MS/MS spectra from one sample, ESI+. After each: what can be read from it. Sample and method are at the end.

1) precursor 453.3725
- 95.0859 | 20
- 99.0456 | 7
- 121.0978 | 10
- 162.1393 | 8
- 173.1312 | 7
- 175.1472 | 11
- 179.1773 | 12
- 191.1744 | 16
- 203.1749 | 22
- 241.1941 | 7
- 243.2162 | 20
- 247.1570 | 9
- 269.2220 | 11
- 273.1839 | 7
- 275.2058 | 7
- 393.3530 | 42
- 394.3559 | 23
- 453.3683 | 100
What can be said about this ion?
Composition C31H49O2+; not identified further. Possibly formed in the source. It comes off at 8.8 min.

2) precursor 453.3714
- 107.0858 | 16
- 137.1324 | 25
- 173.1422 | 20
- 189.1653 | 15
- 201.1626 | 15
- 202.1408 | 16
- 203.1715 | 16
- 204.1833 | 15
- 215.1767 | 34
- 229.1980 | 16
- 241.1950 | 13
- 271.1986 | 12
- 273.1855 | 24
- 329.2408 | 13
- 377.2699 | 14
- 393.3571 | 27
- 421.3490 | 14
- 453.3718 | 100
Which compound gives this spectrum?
Composition C31H49O2+; not identified further. This scan alone may not settle the call. Much of the strong signal is not assigned to this ion. It comes off at 8.8 min.

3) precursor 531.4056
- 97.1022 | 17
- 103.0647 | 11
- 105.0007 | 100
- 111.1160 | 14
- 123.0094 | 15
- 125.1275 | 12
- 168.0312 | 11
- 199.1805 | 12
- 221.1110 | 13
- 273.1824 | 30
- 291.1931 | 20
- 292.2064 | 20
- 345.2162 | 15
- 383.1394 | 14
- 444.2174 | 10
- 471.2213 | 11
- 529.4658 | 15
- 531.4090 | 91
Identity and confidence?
Likely CCCCCCCCCCCCOC(=O)CCSCCC(=O)OCCCCCCC(O)CCCCC or a close isomer (C30H58O5S, [M+H]+). It comes off at 8.9 min.

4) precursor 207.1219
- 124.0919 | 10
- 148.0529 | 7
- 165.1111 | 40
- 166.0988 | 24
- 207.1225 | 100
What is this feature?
Ion formula probably C8H16N4NaO+. Another ion of the same compound would help confirm this. It comes off at 9.3 min.

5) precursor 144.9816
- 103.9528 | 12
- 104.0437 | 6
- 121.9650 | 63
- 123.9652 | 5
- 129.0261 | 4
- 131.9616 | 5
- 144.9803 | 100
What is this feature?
Likely inorganic or metal-containing ion. It comes off at 9.7 min.

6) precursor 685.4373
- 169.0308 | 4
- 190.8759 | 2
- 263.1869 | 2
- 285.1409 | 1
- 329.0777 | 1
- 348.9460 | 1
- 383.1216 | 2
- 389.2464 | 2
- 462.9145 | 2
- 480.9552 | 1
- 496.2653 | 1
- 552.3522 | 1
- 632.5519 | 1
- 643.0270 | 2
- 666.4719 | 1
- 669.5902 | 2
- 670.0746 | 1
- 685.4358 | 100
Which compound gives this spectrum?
Composition C42H63NaO4P+; not identified further. Another ion of the same compound would help confirm this. It comes off at 9.8 min.

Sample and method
Organism or sample type: Homo sapiens
Acquired on: maXis
Preparation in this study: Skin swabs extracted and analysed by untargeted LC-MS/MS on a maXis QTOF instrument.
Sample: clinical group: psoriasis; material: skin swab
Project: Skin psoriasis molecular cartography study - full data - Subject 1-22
Tags: Skin, Psoriasis
